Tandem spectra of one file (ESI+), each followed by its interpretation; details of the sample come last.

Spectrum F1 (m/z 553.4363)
71.0870   5 [C5H11+]
85.1022   15 [C6H13+]
89.0605   61 [C4H9O2+]
99.1192   6
117.0927   5 [C6H13O2+]
133.0873   100 [C6H13O3+]
134.0916   7
177.1141   45 [C8H17O4+]
178.1193   6
221.1401   9 [C10H21O5+]
318.2090   6
333.1945   9
362.2323   5
371.2327   12 [C16H35O9+]
384.2462   6
406.2635   6
551.3608   96
553.4343   5 [C29H61O9+ (precursor)]
Annotation: Ion C29H61O9+, likely [M+H]+ of C29H60O9; structure open. Class: Organooxygen compounds. A better scan would help confirm this. (p = 0.87). Elutes at 436 s.
Chance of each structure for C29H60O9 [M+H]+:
  19% CCCCCCCCCCCCCOCCOCCOCCOCCOCCOCCOCCOCCO
  81% none of these

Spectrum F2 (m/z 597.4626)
85.1012   9 [C6H13+]
89.0608   46 [C4H9O2+]
113.1359   5
117.0913   5 [C6H13O2+]
127.1509   7
133.0878   100 [C6H13O3+]
134.0900   5
144.0768   5
177.1143   43 [C8H17O4+]
221.1409   8 [C10H21O5+]
233.0812   12
283.1832   5
362.2363   5
371.2295   7 [C16H35O9+]
381.0977   10
415.2589   7 [C18H39O10+]
553.4359   5 [C29H61O9+ (C2H4O lost)]
595.3860   43
Annotation: Ion C31H65O10+, likely [M+H]+ of C31H64O10; structure open. Class: Organooxygen compounds. A better scan would help confirm this. (p = 0.85). Elutes at 436 s.
Chance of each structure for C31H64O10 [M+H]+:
  21% CCCCCCCCCCCCCOCCOCCOCCOCCOCCOCCOCCOCCOCCO
  3% CC(C)CCCCCCCCCCOCCOCCOCCOCCOCCOCCOCCOCCOCCO
  3% CCCCCCCCCCC(C)COCCOCCOCCOCCOCCOCCOCCOCCOCCO
  73% none of these

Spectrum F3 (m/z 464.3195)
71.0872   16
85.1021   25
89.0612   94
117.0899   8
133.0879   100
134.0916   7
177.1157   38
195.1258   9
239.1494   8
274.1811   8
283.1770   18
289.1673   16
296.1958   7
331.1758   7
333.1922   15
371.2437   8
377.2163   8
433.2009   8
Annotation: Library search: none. Formula: undetermined. Low-mass fragments fit 89.0612 C4H9O2+, 85.1021 C6H13+, 71.0872 C5H11+. Possible markers: 89.0612 (polyethylene glycol unit). Elutes at 440 s.

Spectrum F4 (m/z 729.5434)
85.1022   8 [C6H13+]
87.0443   5 [C4H7O2+]
89.0613   32 [C4H9O2+]
111.1169   5 [C8H15+]
113.1340   9 [C8H17+]
117.0930   7 [C6H13O2+]
127.1490   7 [C9H19+]
131.0710   7 [C6H11O3+]
133.0876   100 [C6H13O3+]
175.0997   4
177.1136   43 [C8H17O4+]
183.2136   16
221.1391   6 [C10H21O5+]
315.2931   6 [C19H39O3+]
406.2609   6
459.3028   6
494.3107   4
547.3327   4 [C24H51O13+]
Annotation: [M+H]+ of C37H76O13; a weak lead is CCCCCCCCCCCCCOCCOCCOCCOCCOCCOCCOCCOCCOCCOCCOCCOCCO or something close to it. Class: Organooxygen compounds. (p = 0.51). Elutes at 440 s.
Chance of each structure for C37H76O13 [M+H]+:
  36% CCCCCCCCCCCCCOCCOCCOCCOCCOCCOCCOCCOCCOCCOCCOCCOCCO
  6% CC(C)CCCCCCCCCCOCCOCCOCCOCCOCCOCCOCCOCCOCCOCCOCCOCCO
  5% CCCCCCC(CCCCC)COCCOCCOCCOCCOCCOCCOCCOCCOCCOCCOCCOCCO
  4% CCCCCCCC(CCCCC)OCCOCCOCCOCCOCCOCCOCCOCCOCCOCCOCCOCCO
  49% none of these

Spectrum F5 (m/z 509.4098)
71.0861   13 [C5H11+]
85.1022   22 [C6H13+]
87.0444   7 [C4H7O2+]
89.0611   76
90.0638   6
117.0938   5
133.0872   100
134.0920   7
177.1140   41
183.2144   5
221.1425   5
239.1528   6
274.1829   5
283.1753   8 [C12H27O7+]
296.1956   7
327.2034   13 [C14H31O8+]
465.3821   5 [C25H53O7+ (C2H4O lost)]
507.3316   7
Annotation: Ion C27H57O8+, likely [M+H]+ of C27H56O8; structure open. A better scan would help confirm this. (p = 0.80). Elutes at 443 s.
Chance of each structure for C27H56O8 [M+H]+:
  9% CCCCCCCCCCCCCOCCOCCOCCOCCOCCOCCOCCO
  7% CC(C)CCCCCCCCCCOCCOCCOCCOCCOCCOCCOCCO
  84% none of these

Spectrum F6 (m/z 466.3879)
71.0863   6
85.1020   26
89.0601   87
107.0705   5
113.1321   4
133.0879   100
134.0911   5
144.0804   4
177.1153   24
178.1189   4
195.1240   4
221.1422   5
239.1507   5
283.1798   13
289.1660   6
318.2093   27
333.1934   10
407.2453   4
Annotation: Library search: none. Formula: undetermined. Low-mass fragments fit 89.0601 C4H9O2+, 85.1020 C6H13+, 71.0863 C5H11+. Possible markers: 89.0601 (polyethylene glycol unit). Elutes at 444 s.

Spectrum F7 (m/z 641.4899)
71.0869   5 [C5H11+]
85.1022   13 [C6H13+]
89.0611   58 [C4H9O2+]
113.1336   7 [C8H17+]
117.0925   10 [C6H13O2+]
127.1499   8 [C9H19+]
133.0875   100 [C6H13O3+]
134.0909   8
177.1146   47 [C8H17O4+]
183.2134   11
221.1397   7 [C10H21O5+]
271.2655   6 [C17H35O2+]
315.2952   6
325.2025   70 [C18H29O5+]
326.2079   8
337.1086   54
338.1124   11
340.2245   7
Annotation: Ion C33H69O11+, likely [M+H]+ of C33H68O11; structure open. Class: Organooxygen compounds. A better scan would help confirm this. (p = 0.86). Elutes at 446 s.
Chance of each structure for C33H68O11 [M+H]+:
  27% C13-Alcohol-10-ethoxylate, CCCCCCCCCCCCCOCCOCCOCCOCCOCCOCCOCCOCCOCCOCCO
  73% none of these

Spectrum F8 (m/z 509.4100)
71.0869   10 [C5H11+]
85.1030   16 [C6H13+]
89.0607   64
99.1180   4 [C7H15+]
117.0923   4 [C6H13O2+]
133.0877   100
134.0899   5
177.1146   27
183.2136   9
221.1440   6
274.1845   9
283.1796   7
296.1959   82
296.6988   31
297.1964   7
327.2063   11
441.1597   5
507.3235   6
Annotation: Ion C27H57O8+, likely [M+H]+ of C27H56O8; structure open. Class: Organooxygen compounds. A better scan would help confirm this. (p = 0.84). Elutes at 448 s.
Chance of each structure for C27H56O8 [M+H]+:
  10% CCCCCCCCCCCCCOCCOCCOCCOCCOCCOCCOCCO
  8% CC(C)CCCCCCCCCCOCCOCCOCCOCCOCCOCCOCCO
  82% none of these

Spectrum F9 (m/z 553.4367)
71.0860   8 [C5H11+]
85.1021   14 [C6H13+]
87.0456   4 [C4H7O2+]
89.0610   63 [C4H9O2+]
99.1177   5 [C7H15+]
117.0928   6 [C6H13O2+]
127.1489   6 [C9H19+]
133.0876   100 [C6H13O3+]
134.0918   6
177.1144   37 [C8H17O4+]
183.2135   12
221.1401   5 [C10H21O5+]
283.1792   4
318.2083   7
340.2223   57
340.7245   23
341.2257   7
371.2336   8
Annotation: Ion C29H61O9+, likely [M+H]+ of C29H60O9; structure open. Class: Organooxygen compounds. A better scan would help confirm this. (p = 0.84). Elutes at 448 s.
Chance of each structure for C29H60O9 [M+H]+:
  19% CCCCCCCCCCCCCOCCOCCOCCOCCOCCOCCOCCOCCO
  81% none of these

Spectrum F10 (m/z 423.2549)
134.9859   13 [C3H4O4P+]
152.9966   51 [C3H6O5P+]
162.9809   36 [C4H4O5P+]
180.9917   100 [C4H6O6P+]
181.9952   5
199.0022   15
237.0546   4 [C8H14O6P+]
Annotation: Tentatively dibutyl 2-dibutoxyphosphorylbutanedioate, CCCCOC(=O)CC(C(=O)OCCCC)P(=O)(OCCCC)OCCCC (C20H39O7P, [M+H]+). A better scan would help confirm this. (p = 0.52). Elutes at 449 s.
Chance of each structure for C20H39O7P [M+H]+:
  52% dibutyl 2-dibutoxyphosphorylbutanedioate, CCCCOC(=O)CC(C(=O)OCCCC)P(=O)(OCCCC)OCCCC
  48% none of these

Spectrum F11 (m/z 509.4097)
71.0870   11 [C5H11+]
85.1017   13 [C6H13+]
87.0490   5
89.0605   65
90.0661   5
117.0902   6 [C6H13O2+]
133.0874   100
134.0919   6
177.1152   41
183.2129   8 [C13H27+]
271.2647   5 [C17H35O2+]
274.1811   8
283.1775   7 [C12H27O7+]
296.1951   59
296.6974   25
297.1995   6
327.2040   8 [C14H31O8+]
507.3168   6
Annotation: Ion C27H57O8+, likely [M+H]+ of C27H56O8; structure open. Class: Organooxygen compounds. A better scan would help confirm this. (p = 0.84). Elutes at 450 s.
Chance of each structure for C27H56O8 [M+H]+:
  10% CCCCCCCCCCCCCOCCOCCOCCOCCOCCOCCOCCO
  8% CC(C)CCCCCCCCCCOCCOCCOCCOCCOCCOCCOCCO
  82% none of these

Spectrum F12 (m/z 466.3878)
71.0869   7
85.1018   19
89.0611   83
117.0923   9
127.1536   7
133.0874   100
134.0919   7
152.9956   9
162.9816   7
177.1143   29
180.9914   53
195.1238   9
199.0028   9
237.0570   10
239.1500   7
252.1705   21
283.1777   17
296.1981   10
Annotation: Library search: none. Formula: undetermined. Low-mass fragments fit 89.0611 C4H9O2+, 85.1018 C6H13+, 71.0869 C5H11+. Possible markers: 89.0611 (polyethylene glycol unit). Elutes at 450 s.

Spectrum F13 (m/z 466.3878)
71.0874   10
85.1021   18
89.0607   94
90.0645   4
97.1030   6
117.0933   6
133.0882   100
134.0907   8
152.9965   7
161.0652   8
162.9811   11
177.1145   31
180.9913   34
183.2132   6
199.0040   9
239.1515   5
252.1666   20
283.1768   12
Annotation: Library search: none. Formula: undetermined. Low-mass fragments fit 97.1030 C7H13+, 89.0607 C4H9O2+, 85.1021 C6H13+, 71.0874 C5H11+. Possible markers: 89.0607 (polyethylene glycol unit). Elutes at 451 s.

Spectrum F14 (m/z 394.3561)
85.1027   23 [C6H13+]
89.0601   63
133.0876   100
134.0899   13
151.0974   31 [C6H15O4+]
159.1187   14 [C12H15+]
177.1181   18
195.1261   83
207.0577   11
251.0836   12
377.3342   11
Annotation: Ion C21H48NO5+, likely [M+NH4]+ of C21H44O5; structure open. Class: Organooxygen compounds. A better scan would help confirm this. (p = 0.91). Elutes at 459 s.
Chance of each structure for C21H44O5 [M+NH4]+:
  12% 2-[2-[2-(2-tridecoxyethoxy)ethoxy]ethoxy]ethanol, CCCCCCCCCCCCCOCCOCCOCCOCCO
  6% 2-[2-[2-(2-tridecan-7-yloxyethoxy)ethoxy]ethoxy]ethanol, CCCCCCC(CCCCCC)OCCOCCOCCOCCO
  4% CCCCCCCCCCCC(C)OCCOCCOCCOCCO (in silico)
  78% none of these

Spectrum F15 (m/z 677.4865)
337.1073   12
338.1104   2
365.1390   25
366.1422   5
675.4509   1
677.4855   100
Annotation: Best ion formula, uncertain: C34H70NaO11+. This ion alone may not settle the call. Elutes at 466 s.

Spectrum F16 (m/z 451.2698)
89.0599   5 [C4H9O2+]
133.0914   5
139.0805   3
149.1335   4 [C11H17+]
205.1598   5 [C14H21O+]
233.1579   5
239.1519   4 [C10H23O6+]
385.3143   3
395.2057   11 [C19H32NaO7+ (C4H8 lost)]
396.2095   4
435.3329   4
435.3646   4
448.3109   4
451.2710   100 [C23H40NaO7+ (precursor)]
Annotation: Ion C23H40NaO7+, likely [M+Na]+ of C23H40O7; structure open. This ion alone may not settle the call. (p = 0.78). Elutes at 472 s.

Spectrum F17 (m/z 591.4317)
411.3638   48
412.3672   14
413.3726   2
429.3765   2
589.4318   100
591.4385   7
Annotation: Best ion formula, uncertain: C35H59O7+. A better scan would help confirm this. Some main peaks are unassigned, so the spectrum may be mixed. Elutes at 481 s.

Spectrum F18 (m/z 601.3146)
177.0302   3
179.0685   8
259.0356   12
315.0993   30
316.1006   5
365.1393   2
443.1878   3
445.1967   2
471.1773   9 [C20H33NaO9P+]
472.1823   2
499.2439   9
500.2486   3
501.2599   5
527.2398   15 [C24H41NaO9P+ (C4H10O lost)]
528.2407   4
545.2517   14 [C24H43NaO10P+ (C4H8 lost)]
546.2548   5
601.3145   100 [C28H51NaO10P+ (precursor)]
Annotation: Ion C28H51NaO10P+, likely [M+Na]+ of C28H51O10P; structure open. A better scan would help confirm this. (p = 0.78). Elutes at 492 s.

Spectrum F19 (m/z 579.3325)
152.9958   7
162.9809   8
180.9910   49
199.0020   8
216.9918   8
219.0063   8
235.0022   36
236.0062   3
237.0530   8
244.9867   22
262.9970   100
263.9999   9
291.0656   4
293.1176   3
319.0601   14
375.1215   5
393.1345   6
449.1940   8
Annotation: Best ion formula, uncertain: C28H52O10P+. A better scan would help confirm this. Elutes at 494 s.

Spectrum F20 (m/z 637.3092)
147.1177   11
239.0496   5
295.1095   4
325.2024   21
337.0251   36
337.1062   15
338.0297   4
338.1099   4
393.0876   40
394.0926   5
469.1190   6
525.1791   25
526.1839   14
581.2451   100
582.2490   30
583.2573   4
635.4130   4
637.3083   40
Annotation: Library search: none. Tentative formulas, best first: C29H49O15+ 0.23. Neutral losses: C4H8 to 581.2451. Elutes at 498 s.

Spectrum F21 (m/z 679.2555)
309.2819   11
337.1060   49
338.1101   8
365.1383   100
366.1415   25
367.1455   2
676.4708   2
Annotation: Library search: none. Tentative formulas, best first: C28H43N2O17+ 0.12; C31H44NaO15+ 0.10; C26H48O18P+ 0.10. Elutes at 506 s.

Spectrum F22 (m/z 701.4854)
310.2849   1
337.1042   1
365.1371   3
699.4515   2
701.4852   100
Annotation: Best ion formula, uncertain: C36H70NaO11+. A better scan would help confirm this. Elutes at 507 s.

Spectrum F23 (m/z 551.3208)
299.0595   4
337.1099   5
449.2561   6
451.2670   5
477.2415   8 [C24H38NaO8+ (C4H10O lost)]
495.2518   5 [C24H40NaO9+ (C4H8 lost)]
549.3044   6
549.3363   6
551.3240   100 [C28H48NaO9+ (precursor)]
Annotation: Ion C28H48NaO9+, likely [M+Na]+ of C28H48O9; structure open. This ion alone may not settle the call. (p = 0.70). Elutes at 507 s.

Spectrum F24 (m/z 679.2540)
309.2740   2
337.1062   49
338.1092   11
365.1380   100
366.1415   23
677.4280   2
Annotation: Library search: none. Tentative formulas, best first: C40H39O10+ 0.21; C38H40NaO10+ 0.19. Elutes at 510 s.

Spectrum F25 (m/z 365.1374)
145.1029   12 [C11H13+]
147.1135   5
159.1165   11
243.1033   6 [C15H15O3+]
365.1367   100 [C20H22NaO5+ (precursor)]
Annotation: Best ion formula, uncertain: C20H22NaO5+. Class: Benzene and substituted derivatives. (p = 0.73). Elutes at 523 s.

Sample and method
Source: Homo sapiens
Instrument: maXis
Preparation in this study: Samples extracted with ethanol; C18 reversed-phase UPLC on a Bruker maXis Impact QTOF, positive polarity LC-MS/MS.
Run details: method: C18 RP-UPLC maXis Impact positive mode; material: skin swab; clinical group: healthy late preterm infant
Keywords: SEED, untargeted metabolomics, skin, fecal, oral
